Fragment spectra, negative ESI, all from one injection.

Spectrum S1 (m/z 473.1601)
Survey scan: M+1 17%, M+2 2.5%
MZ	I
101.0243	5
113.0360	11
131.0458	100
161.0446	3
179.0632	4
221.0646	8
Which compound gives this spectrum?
Not annotated. Retention time: 6.3 min. Collision energy 30.

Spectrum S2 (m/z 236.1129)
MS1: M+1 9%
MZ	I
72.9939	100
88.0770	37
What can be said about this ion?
Best ion formula, uncertain: C9H18NO6-. A better scan would help confirm this. (p = 0.81). Retention time: 6.3 min. Collision energy 30.

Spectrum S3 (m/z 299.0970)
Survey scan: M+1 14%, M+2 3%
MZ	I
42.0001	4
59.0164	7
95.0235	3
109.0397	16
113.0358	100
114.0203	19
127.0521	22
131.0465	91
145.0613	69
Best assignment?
Best ion formula, uncertain: C10H19O10-. This ion alone may not settle the call. Some main peaks are unassigned, so the spectrum may be mixed. Retention time: 6.2 min. Collision energy 30.

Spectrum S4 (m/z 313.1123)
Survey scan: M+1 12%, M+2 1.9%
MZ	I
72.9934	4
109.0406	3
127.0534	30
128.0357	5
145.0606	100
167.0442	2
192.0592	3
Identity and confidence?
Best ion formula, uncertain: C12H17N4O6-. (p = 0.54). Retention time: 6.2 min. Collision energy 30.

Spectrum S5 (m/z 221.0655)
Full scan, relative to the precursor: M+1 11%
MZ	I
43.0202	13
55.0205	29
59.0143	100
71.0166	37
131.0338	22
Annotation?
Mass differences fit C6H10O5 to 59.0143. Best ion formula, uncertain: C8H13O7-. (p = 0.68). Retention time: 6.2 min. Collision energy 30.
Structure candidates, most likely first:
  2-ethenoxy-5-(hydroxymethyl)oxolane-3,4-diol, C=COC1OC(CO)C(O)C1O as [M+HCOO]-, p=0.05
  CC(=O)OCC1OC(O)C(O)C(O)C1O as [M-H]-, p=0.04
  CC(=O)C1(O)OC(CO)C(O)C(O)C1O as [M-H]-, p=0.03
  something else, p=0.88

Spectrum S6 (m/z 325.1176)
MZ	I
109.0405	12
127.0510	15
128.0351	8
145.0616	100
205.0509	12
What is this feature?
Formula candidates: C18H17N2O4- (score 0.47, explains 100%). Retention time: 6.3 min. Collision energy 30.

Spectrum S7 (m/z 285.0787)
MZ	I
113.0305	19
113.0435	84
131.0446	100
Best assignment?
Best ion formula, uncertain: C9H17O10-. This ion alone may not settle the call. Some main peaks are unassigned, so the spectrum may be mixed. Retention time: 6.2 min. Collision energy 30.

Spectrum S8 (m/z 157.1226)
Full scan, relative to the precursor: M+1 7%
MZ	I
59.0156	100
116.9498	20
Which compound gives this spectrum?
Likely formula C9H18O2 ([M-H]-, ion C9H17O2-). A better scan would help confirm this. (p = 0.77). Retention time: 6.3 min. Collision energy 30.
Structure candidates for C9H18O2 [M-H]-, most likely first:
  Heptyl acetate, CCCCCCCOC(C)=O, p=0.26
  something else, p=0.74

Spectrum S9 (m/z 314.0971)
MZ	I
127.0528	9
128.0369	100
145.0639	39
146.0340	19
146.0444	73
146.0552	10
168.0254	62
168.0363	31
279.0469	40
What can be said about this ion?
Formula candidates: C12H16N3O7- (score 0.41, explains 90%). Retention time: 6.3 min. Collision energy 30.

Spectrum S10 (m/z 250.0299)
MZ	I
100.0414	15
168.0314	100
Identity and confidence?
Likely salt cluster ion: C7H10NO6Na2-. (p = 0.97) The spectrum may be mixed. Retention time: 6.3 min. Collision energy 30.

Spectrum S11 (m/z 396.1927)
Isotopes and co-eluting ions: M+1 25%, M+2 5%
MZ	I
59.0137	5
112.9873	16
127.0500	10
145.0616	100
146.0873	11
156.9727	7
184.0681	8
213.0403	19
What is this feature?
Formula candidates: C19H30N3O4S- (score 0.08, explains 100%). Retention time: 6.2 min. Collision energy 30.

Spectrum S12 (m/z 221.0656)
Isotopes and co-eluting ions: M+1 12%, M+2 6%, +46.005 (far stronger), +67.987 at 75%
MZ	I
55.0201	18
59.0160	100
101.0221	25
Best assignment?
Likely formula C8H14O7 ([M-H]-, ion C8H13O7-). Some main peaks are unassigned, so the spectrum may be mixed. Retention time: 6.3 min. Collision energy 30.

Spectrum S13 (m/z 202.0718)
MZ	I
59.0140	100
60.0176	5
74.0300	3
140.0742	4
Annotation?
Likely formula C8H13NO5 ([M-H]-, ion C8H12NO5-). A better scan would help confirm this. (p = 0.73) The spectrum may be mixed. Retention time: 6.2 min. Collision energy 30.

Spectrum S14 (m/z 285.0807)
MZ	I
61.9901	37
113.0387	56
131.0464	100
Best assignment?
Best ion formula, uncertain: C10H13N4O6-. A better scan would help confirm this. (p = 0.75). Retention time: 6.3 min. Collision energy 30.

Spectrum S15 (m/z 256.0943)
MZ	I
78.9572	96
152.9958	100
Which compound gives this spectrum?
Likely formula C8H20NO6P ([M-H]-, ion C8H19NO6P-). A better scan would help confirm this. (p = 0.85). Retention time: 6.3 min. Collision energy 30.
Structure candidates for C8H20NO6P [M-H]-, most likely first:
  Glycero-3-phosphocholine, C[N+](C)(C)CCOP(=O)([O-])OCC(O)CO, p=0.30
  something else, p=0.70

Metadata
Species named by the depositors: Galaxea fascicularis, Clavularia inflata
Instrument: ABI Sciex 6600 TripleTOF
Study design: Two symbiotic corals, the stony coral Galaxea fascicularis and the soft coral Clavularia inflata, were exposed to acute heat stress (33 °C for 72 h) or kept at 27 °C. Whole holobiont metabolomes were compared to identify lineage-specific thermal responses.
Treatment: heat stress (33 °C)
Time: 72 h
Method: HILIC, negative mode
Material: whole coral holobiont
Sample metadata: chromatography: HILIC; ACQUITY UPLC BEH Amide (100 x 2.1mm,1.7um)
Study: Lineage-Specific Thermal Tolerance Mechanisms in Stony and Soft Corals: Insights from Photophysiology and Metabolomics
